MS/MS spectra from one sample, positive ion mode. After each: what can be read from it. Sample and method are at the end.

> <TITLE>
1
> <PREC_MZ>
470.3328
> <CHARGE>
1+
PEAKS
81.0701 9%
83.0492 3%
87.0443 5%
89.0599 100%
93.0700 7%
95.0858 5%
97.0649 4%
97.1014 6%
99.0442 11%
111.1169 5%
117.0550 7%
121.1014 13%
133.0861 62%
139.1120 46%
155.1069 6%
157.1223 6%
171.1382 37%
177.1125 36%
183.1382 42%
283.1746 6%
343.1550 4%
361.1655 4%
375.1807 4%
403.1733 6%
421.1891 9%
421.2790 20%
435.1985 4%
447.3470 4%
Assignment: Low-mass fragments fit 171.1382 C10H19O2+, 157.1223 C9H17O2+, 155.1069 C9H15O2+, 139.1120 C9H15O+, 133.0861 C6H13O3+, 121.1014 C9H13+, 117.0550 C5H9O3+, 99.0442 C5H7O2+, 97.1014 C7H13+, 93.0700 C7H9+, 89.0599 C4H9O2+, 87.0443 C4H7O2+, 81.0701 C6H9+. Often a marker: 133.0861 (polyethylene glycol unit), 89.0599 (polyethylene glycol unit); isomers are possible. Retention 521 s.

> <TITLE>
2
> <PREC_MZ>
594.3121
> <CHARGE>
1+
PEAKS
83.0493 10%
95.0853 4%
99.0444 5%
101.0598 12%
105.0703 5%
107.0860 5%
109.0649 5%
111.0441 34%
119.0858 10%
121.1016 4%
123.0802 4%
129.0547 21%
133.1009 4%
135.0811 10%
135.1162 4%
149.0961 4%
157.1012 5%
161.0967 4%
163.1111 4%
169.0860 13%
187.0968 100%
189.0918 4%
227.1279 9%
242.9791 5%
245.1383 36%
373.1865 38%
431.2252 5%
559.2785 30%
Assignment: Low-mass fragments fit 135.0811 C9H11O+, 129.0547 C6H9O3+, 119.0858 C9H11+, 111.0441 C6H7O2+, 109.0649 C7H9O+, 107.0860 C8H11+, 101.0598 C5H9O2+, 99.0444 C5H7O2+, 83.0493 C5H7O+. Retention 522 s.

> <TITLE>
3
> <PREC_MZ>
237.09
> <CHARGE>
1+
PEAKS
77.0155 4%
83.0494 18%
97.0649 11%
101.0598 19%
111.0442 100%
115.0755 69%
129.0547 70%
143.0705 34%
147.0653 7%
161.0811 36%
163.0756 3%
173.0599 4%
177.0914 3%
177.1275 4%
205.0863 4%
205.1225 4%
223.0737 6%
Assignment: Low-mass fragments fit 161.0811 C7H13O4+, 147.0653 C6H11O4+, 143.0705 C7H11O3+, 129.0547 C6H9O3+, 115.0755 C6H11O2+, 111.0442 C6H7O2+, 101.0598 C5H9O2+, 97.0649 C6H9O+, 83.0494 C5H7O+. Retention 522 s.

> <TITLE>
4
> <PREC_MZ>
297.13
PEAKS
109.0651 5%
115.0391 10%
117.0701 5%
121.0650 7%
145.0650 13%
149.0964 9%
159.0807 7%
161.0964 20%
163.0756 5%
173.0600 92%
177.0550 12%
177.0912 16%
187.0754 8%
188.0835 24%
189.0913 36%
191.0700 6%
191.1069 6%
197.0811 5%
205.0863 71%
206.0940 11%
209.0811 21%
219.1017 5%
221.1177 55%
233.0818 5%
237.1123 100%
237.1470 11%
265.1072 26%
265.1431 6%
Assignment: Low-mass fragments fit 121.0650 C8H9O+, 115.0391 C5H7O3+. Retention 524 s.

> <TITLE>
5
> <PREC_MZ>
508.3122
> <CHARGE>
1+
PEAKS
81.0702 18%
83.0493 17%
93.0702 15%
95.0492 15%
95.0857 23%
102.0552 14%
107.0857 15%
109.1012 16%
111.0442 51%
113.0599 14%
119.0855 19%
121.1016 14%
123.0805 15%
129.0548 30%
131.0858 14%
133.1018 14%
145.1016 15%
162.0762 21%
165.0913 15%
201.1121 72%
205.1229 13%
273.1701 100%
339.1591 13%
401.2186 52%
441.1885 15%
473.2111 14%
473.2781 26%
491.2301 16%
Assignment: Low-mass fragments fit 165.0913 C10H13O2+, 162.0762 C6H12NO4+, 145.1016 C11H13+, 133.1018 C10H13+, 131.0858 C10H11+, 129.0548 C6H9O3+, 123.0805 C8H11O+, 121.1016 C9H13+, 119.0855 C9H11+, 113.0599 C6H9O2+, 111.0442 C6H7O2+, 109.1012 C8H13+, 107.0857 C8H11+, 102.0552 C4H8NO2+, 95.0857 C7H11+, 95.0492 C6H7O+, 93.0702 C7H9+, 83.0493 C5H7O+, 81.0702 C6H9+. Retention 525 s.

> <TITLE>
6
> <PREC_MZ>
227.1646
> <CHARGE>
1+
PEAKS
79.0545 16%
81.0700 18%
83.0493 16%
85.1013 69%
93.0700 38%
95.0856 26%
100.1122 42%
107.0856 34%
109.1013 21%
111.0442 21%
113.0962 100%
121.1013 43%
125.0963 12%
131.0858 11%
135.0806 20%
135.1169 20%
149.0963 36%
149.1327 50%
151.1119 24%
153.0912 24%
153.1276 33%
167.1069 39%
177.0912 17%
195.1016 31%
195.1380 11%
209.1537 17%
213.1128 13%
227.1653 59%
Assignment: Low-mass fragments fit 167.1069 C10H15O2+, 153.1276 C10H17O+, 153.0912 C9H13O2+, 151.1119 C10H15O+, 149.1327 C11H17+, 135.1169 C10H15+, 125.0963 C8H13O+, 121.1013 C9H13+, 113.0962 C7H13O+, 111.0442 C6H7O2+, 109.1013 C8H13+, 107.0856 C8H11+, 95.0856 C7H11+, 93.0700 C7H9+, 85.1013 C6H13+, 83.0493 C5H7O+, 81.0700 C6H9+, 79.0545 C6H7+. Retention 525 s.

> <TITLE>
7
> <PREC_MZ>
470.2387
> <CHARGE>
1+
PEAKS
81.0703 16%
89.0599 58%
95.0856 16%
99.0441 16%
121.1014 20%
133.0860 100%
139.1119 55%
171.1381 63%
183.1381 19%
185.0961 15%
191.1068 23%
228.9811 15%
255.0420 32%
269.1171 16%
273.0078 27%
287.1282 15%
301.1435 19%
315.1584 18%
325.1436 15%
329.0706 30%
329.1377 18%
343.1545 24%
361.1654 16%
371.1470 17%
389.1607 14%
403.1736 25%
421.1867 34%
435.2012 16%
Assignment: Low-mass fragments fit 171.1381 C10H19O2+, 139.1119 C9H15O+, 133.0860 C6H13O3+, 121.1014 C9H13+, 99.0441 C5H7O2+, 95.0856 C7H11+, 89.0599 C4H9O2+, 81.0703 C6H9+. Often a marker: 133.0860 (polyethylene glycol unit), 89.0599 (polyethylene glycol unit); isomers are possible. Retention 525 s.

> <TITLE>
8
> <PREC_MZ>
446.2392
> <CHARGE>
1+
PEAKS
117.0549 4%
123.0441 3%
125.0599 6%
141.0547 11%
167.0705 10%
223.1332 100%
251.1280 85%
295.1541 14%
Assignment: Low-mass fragments fit 167.0705 C9H11O3+, 141.0547 C7H9O3+, 125.0599 C7H9O2+. Retention 526 s.

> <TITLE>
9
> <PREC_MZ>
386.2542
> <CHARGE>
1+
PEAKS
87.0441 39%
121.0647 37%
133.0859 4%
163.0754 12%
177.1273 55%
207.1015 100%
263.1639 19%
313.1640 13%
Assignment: Low-mass fragments fit 121.0647 C8H9O+, 87.0441 C4H7O2+. Retention 527 s.

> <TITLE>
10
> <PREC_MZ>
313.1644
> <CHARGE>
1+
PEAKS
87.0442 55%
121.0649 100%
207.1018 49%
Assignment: Low-mass fragments fit 121.0649 C8H9O+, 87.0442 C4H7O2+. Retention 528 s.

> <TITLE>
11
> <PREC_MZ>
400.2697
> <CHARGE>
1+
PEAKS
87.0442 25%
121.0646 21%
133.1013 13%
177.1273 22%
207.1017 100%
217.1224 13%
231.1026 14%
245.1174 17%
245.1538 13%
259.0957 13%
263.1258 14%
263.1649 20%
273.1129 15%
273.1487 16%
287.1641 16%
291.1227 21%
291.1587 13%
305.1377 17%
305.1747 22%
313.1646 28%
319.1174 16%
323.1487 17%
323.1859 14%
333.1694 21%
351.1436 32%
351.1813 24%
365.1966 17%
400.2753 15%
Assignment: Low-mass fragments fit 133.1013 C10H13+, 121.0646 C8H9O+, 87.0442 C4H7O2+. Retention 529 s.

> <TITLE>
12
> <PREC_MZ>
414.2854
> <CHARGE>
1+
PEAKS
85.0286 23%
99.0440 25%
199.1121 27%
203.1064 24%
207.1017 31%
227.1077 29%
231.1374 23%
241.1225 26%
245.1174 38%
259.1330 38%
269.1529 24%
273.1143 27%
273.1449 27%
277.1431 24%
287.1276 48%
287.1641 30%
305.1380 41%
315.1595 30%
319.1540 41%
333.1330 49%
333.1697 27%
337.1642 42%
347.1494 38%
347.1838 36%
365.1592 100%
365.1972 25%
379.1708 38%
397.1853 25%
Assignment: Low-mass fragments fit 99.0440 C5H7O2+, 85.0286 C4H5O2+. Retention 530 s.

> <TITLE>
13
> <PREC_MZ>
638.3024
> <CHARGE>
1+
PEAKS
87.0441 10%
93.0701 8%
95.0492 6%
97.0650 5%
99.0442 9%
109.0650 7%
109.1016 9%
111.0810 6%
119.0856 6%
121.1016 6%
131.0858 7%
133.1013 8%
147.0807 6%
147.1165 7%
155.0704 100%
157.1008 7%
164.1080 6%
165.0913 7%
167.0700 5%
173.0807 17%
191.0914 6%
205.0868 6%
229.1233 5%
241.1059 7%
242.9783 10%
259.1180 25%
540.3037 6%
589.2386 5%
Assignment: Low-mass fragments fit 165.0913 C10H13O2+, 155.0704 C8H11O3+, 133.1013 C10H13+, 131.0858 C10H11+, 121.1016 C9H13+, 119.0856 C9H11+, 111.0810 C7H11O+, 109.1016 C8H13+, 109.0650 C7H9O+, 99.0442 C5H7O2+, 97.0650 C6H9O+, 95.0492 C6H7O+, 93.0701 C7H9+, 87.0441 C4H7O2+. Retention 530 s.

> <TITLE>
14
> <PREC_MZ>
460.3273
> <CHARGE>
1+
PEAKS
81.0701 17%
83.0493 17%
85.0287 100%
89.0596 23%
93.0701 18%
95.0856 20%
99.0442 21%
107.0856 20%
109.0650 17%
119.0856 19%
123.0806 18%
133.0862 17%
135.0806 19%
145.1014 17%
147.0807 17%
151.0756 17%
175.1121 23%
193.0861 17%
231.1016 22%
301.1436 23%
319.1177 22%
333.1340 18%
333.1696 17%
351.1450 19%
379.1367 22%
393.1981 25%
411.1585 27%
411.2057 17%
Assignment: Low-mass fragments fit 151.0756 C9H11O2+, 145.1014 C11H13+, 135.0806 C9H11O+, 133.0862 C6H13O3+, 123.0806 C8H11O+, 119.0856 C9H11+, 109.0650 C7H9O+, 107.0856 C8H11+, 99.0442 C5H7O2+, 95.0856 C7H11+, 93.0701 C7H9+, 89.0596 C4H9O2+, 85.0287 C4H5O2+, 83.0493 C5H7O+, 81.0701 C6H9+. Often a marker: 133.0862 (polyethylene glycol unit), 89.0596 (polyethylene glycol unit); isomers are possible. Retention 531 s.

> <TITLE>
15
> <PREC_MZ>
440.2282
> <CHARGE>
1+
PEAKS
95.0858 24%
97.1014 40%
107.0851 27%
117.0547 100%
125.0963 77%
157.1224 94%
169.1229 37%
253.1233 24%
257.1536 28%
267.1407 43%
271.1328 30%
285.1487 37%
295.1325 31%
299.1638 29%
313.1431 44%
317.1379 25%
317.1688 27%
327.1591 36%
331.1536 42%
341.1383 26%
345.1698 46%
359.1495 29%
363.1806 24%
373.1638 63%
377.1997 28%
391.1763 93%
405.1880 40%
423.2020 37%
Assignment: Low-mass fragments fit 169.1229 C10H17O2+, 157.1224 C9H17O2+, 125.0963 C8H13O+, 117.0547 C5H9O3+, 97.1014 C7H13+, 95.0858 C7H11+. Retention 531 s.

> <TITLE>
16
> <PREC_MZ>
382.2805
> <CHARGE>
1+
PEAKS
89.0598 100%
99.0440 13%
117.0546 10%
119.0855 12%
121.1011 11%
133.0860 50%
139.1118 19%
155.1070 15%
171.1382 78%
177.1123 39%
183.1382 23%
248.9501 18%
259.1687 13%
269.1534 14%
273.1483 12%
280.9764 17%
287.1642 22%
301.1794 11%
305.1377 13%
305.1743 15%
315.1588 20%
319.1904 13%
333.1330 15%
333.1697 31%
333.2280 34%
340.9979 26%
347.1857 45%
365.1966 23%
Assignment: Low-mass fragments fit 171.1382 C10H19O2+, 155.1070 C9H15O2+, 139.1118 C9H15O+, 133.0860 C6H13O3+, 121.1011 C9H13+, 119.0855 C9H11+, 117.0546 C5H9O3+, 99.0440 C5H7O2+, 89.0598 C4H9O2+. Often a marker: 133.0860 (polyethylene glycol unit), 89.0598 (polyethylene glycol unit); isomers are possible. Retention 532 s.

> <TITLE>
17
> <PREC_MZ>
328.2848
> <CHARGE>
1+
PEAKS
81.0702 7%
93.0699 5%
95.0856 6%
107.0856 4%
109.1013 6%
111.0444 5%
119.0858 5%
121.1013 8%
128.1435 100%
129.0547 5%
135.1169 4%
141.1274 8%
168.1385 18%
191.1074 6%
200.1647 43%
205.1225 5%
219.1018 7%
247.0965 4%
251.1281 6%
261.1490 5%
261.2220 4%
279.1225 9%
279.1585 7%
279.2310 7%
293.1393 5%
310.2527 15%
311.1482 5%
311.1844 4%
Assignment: Low-mass fragments fit 168.1385 C10H18NO+, 141.1274 C9H17O+, 129.0547 C6H9O3+, 128.1435 C8H18N+, 121.1013 C9H13+, 119.0858 C9H11+, 111.0444 C6H7O2+, 109.1013 C8H13+, 95.0856 C7H11+, 93.0699 C7H9+, 81.0702 C6H9+. Retention 533 s.

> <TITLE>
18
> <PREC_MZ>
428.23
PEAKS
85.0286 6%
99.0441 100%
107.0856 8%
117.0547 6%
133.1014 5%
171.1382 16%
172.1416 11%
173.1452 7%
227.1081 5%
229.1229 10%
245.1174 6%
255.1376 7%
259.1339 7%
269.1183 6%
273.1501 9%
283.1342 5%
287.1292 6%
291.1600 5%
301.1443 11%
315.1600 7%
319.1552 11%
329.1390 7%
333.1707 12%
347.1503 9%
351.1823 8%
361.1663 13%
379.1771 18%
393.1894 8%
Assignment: Low-mass fragments fit 171.1382 C10H19O2+, 133.1014 C10H13+, 117.0547 C5H9O3+, 107.0856 C8H11+, 99.0441 C5H7O2+, 85.0286 C4H5O2+. Retention 534 s.

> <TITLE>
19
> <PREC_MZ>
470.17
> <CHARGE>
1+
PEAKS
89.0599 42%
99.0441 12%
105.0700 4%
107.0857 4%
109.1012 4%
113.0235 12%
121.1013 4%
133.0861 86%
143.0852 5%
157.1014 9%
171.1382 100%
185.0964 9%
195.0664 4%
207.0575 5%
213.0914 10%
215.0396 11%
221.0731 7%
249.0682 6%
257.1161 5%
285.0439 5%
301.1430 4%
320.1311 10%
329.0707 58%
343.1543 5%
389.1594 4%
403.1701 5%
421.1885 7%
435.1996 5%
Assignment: Low-mass fragments fit 171.1382 C10H19O2+, 157.1014 C12H13+, 133.0861 C6H13O3+, 113.0235 C5H5O3+, 99.0441 C5H7O2+, 89.0599 C4H9O2+. Often a marker: 133.0861 (polyethylene glycol unit), 89.0599 (polyethylene glycol unit); isomers are possible. Retention 535 s.

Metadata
Source given for the study: environmental samples
MS platform: Q Exactive
Run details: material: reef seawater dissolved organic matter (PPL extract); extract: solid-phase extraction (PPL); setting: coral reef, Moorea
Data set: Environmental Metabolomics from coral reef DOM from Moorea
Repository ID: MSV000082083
